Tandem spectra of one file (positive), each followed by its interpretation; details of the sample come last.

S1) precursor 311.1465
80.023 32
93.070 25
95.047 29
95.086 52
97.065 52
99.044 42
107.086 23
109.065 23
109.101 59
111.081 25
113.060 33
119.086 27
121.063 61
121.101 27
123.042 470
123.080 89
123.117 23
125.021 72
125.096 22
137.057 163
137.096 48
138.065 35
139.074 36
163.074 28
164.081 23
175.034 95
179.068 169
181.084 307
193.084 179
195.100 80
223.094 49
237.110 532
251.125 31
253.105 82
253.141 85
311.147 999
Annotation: C14H24NaO6+; most likely C14H24O6 as [M+Na]+. No structure assigned. Estimated probability 0.87. It comes off at 10.8 min.
Annotated peaks: 311.147 C14H24NaO6+ precursor | 253.141 C12H22NaO4+ | 253.105 C11H18NaO5+ | 251.125 C12H20NaO4+ | 237.110 C11H18NaO4+ | 223.094 C10H16NaO4+ | 195.100 C9H16NaO3+ | 193.084 C9H14NaO3+ | 181.084 C8H14NaO3+ | 179.068 C8H12NaO3+ | 163.074 C8H12NaO2+ | 137.096 C9H13O+ | 137.057 C6H10NaO2+ | 125.096 C8H13O+ | 125.021 C4H6NaO3+ | 123.117 C9H15+ | 123.042 C5H8NaO2+ | 121.101 C9H13+ | 121.063 C6H10NaO+ | 119.086 C9H11+ | 113.060 C6H9O2+ | 111.081 C7H11O+ | 109.101 C8H13+ | 109.065 C7H9O+ | 107.086 C8H11+ | 99.044 C5H7O2+ | 97.065 C6H9O+ | 95.086 C7H11+ | 95.047 C4H8NaO+ | 93.070 C7H9+

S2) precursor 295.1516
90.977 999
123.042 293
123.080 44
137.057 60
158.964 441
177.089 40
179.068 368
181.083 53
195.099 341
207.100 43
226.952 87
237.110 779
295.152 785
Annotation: Best ion formula, uncertain: C14H24NaO5+. Estimated probability 0.58. It comes off at 10.6 min.
Annotated peaks: 295.152 C14H24NaO5+ precursor | 237.110 C11H18NaO4+ | 207.100 C10H16NaO3+ | 195.099 C9H16NaO3+ | 181.083 C8H14NaO3+ | 179.068 C8H12NaO3+ | 177.089 C9H14NaO2+ | 137.057 C6H10NaO2+ | 123.042 C5H8NaO2+

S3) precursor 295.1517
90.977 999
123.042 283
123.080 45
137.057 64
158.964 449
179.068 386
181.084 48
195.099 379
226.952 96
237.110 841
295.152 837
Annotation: Best ion formula, uncertain: C14H24NaO5+. Estimated probability 0.58. It comes off at 10.8 min.
Annotated peaks: 295.152 C14H24NaO5+ precursor | 237.110 C11H18NaO4+ | 195.099 C9H16NaO3+ | 181.084 C8H14NaO3+ | 179.068 C8H12NaO3+ | 137.057 C6H10NaO2+ | 123.042 C5H8NaO2+

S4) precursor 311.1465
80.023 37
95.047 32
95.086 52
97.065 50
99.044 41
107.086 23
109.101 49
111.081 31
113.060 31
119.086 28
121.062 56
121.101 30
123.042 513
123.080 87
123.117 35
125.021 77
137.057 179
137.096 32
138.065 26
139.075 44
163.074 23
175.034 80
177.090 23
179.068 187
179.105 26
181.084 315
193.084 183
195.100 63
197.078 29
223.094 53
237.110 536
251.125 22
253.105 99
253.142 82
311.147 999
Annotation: C14H24NaO6+; most likely C14H24O6 as [M+Na]+. No structure assigned. Estimated probability 0.87. It comes off at 10.7 min.
Annotated peaks: 311.147 C14H24NaO6+ precursor | 253.105 C11H18NaO5+ | 251.125 C12H20NaO4+ | 237.110 C11H18NaO4+ | 223.094 C10H16NaO4+ | 197.078 C8H14NaO4+ | 195.100 C9H16NaO3+ | 193.084 C9H14NaO3+ | 181.084 C8H14NaO3+ | 179.068 C8H12NaO3+ | 177.090 C9H14NaO2+ | 163.074 C8H12NaO2+ | 139.075 C8H11O2+ | 137.096 C9H13O+ | 137.057 C6H10NaO2+ | 125.021 C4H6NaO3+ | 123.117 C9H15+ | 123.042 C5H8NaO2+ | 121.101 C9H13+ | 121.062 C6H10NaO+ | 119.086 C9H11+ | 113.060 C6H9O2+ | 111.081 C7H11O+ | 109.101 C8H13+ | 107.086 C8H11+ | 99.044 C5H7O2+ | 97.065 C6H9O+ | 95.086 C7H11+ | 95.047 C4H8NaO+

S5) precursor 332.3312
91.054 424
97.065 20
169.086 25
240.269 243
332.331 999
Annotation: Likely Benzyl-dimethyl-tetradecylammonium, CCCCCCCCCCCCCC[N+](C)(C)Cc1ccccc1 or a close isomer (C23H42N, [M]+). Estimated probability 0.79. It comes off at 10.7 min.
Annotated peaks: 332.331 C23H42N+ precursor | 240.269 C16H34N+ | 91.054 C7H7+
Structure candidates for C23H42N [M]+, most likely first: Benzyl-dimethyl-tetradecylammonium, CCCCCCCCCCCCCC[N+](C)(C)Cc1ccccc1 0.79 | not listed 0.21

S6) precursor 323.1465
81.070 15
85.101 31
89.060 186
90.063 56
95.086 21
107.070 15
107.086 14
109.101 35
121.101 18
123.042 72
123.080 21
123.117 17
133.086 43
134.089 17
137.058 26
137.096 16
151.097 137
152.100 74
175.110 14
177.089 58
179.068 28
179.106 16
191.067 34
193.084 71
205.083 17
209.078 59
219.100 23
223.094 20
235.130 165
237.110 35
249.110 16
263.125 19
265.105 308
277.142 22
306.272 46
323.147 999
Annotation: C15H24NaO6+; most likely C15H24O6 as [M+Na]+. No structure assigned. Estimated probability 0.82. It comes off at 10.7 min.
Annotated peaks: 323.147 C15H24NaO6+ precursor | 277.142 C14H22NaO4+ | 265.105 C12H18NaO5+ | 263.125 C13H20NaO4+ | 249.110 C12H18NaO4+ | 237.110 C11H18NaO4+ | 235.130 C12H20NaO3+ | 223.094 C10H16NaO4+ | 209.078 C9H14NaO4+ | 205.083 C10H14NaO3+ | 193.084 C9H14NaO3+ | 191.067 C9H12NaO3+ | 179.106 C11H15O2+ | 179.068 C8H12NaO3+ | 177.089 C9H14NaO2+ | 175.110 C10H16NaO+ | 151.097 C6H15O4+ | 137.096 C9H13O+ | 137.058 C6H10NaO2+ | 133.086 C6H13O3+ | 123.117 C9H15+ | 123.042 C5H8NaO2+ | 121.101 C9H13+ | 109.101 C8H13+ | 107.086 C8H11+ | 107.070 C4H11O3+ | 95.086 C7H11+ | 89.060 C4H9O2+ | 85.101 C6H13+ | 81.070 C6H9+

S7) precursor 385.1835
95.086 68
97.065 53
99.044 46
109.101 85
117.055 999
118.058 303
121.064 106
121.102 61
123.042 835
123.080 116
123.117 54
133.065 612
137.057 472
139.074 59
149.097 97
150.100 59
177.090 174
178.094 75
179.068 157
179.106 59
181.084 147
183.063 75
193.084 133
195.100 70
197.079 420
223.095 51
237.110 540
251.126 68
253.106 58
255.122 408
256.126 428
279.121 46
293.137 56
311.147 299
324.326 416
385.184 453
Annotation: C17H30NaO8+; most likely C17H30O8 as [M+Na]+. No structure assigned. Estimated probability 0.82. It comes off at 10.8 min.
Annotated peaks: 385.184 C17H30NaO8+ precursor | 311.147 C14H24NaO6+ | 293.137 C14H22NaO5+ | 279.121 C13H20NaO5+ | 255.122 C13H19O5+ | 251.126 C12H20NaO4+ | 237.110 C11H18NaO4+ | 197.079 C8H14NaO4+ | 193.084 C9H14NaO3+ | 183.063 C7H12NaO4+ | 181.084 C8H14NaO3+ | 179.068 C8H12NaO3+ | 177.090 C11H13O2+ | 149.097 C10H13O+ | 137.057 C6H10NaO2+ | 133.065 C9H9O+ | 123.117 C9H15+ | 123.042 C5H8NaO2+ | 121.102 C9H13+ | 117.055 C5H9O3+ | 109.101 C8H13+ | 99.044 C5H7O2+ | 97.065 C6H9O+ | 95.086 C7H11+

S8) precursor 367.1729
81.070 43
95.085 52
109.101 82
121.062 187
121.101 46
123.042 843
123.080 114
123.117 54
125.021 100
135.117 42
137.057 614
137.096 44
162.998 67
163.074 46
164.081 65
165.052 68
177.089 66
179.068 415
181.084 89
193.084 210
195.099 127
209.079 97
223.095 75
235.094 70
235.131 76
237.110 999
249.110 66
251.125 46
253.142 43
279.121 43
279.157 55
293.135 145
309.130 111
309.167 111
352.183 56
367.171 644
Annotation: C17H28NaO7+; most likely C17H28O7 as [M+Na]+. No structure assigned. Estimated probability 0.84. It comes off at 10.8 min.
Annotated peaks: 367.171 C17H28NaO7+ precursor | 309.167 C15H26NaO5+ | 309.130 C14H22NaO6+ | 293.135 C14H22NaO5+ | 279.157 C14H24NaO4+ | 279.121 C13H20NaO5+ | 253.142 C12H22NaO4+ | 251.125 C12H20NaO4+ | 249.110 C12H18NaO4+ | 237.110 C11H18NaO4+ | 235.131 C12H20NaO3+ | 235.094 C11H16NaO4+ | 223.095 C10H16NaO4+ | 209.079 C9H14NaO4+ | 195.099 C9H16NaO3+ | 193.084 C9H14NaO3+ | 181.084 C8H14NaO3+ | 179.068 C8H12NaO3+ | 177.089 C9H14NaO2+ | 165.052 C7H10NaO3+ | 163.074 C8H12NaO2+ | 137.096 C9H13O+ | 137.057 C6H10NaO2+ | 135.117 C10H15+ | 125.021 C4H6NaO3+ | 123.117 C9H15+ | 123.042 C5H8NaO2+ | 121.101 C9H13+ | 121.062 C6H10NaO+ | 109.101 C8H13+ | 95.085 C7H11+ | 81.070 C6H9+

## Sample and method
Source given for the study: environmental samples
Instrument: Q Exactive
Material: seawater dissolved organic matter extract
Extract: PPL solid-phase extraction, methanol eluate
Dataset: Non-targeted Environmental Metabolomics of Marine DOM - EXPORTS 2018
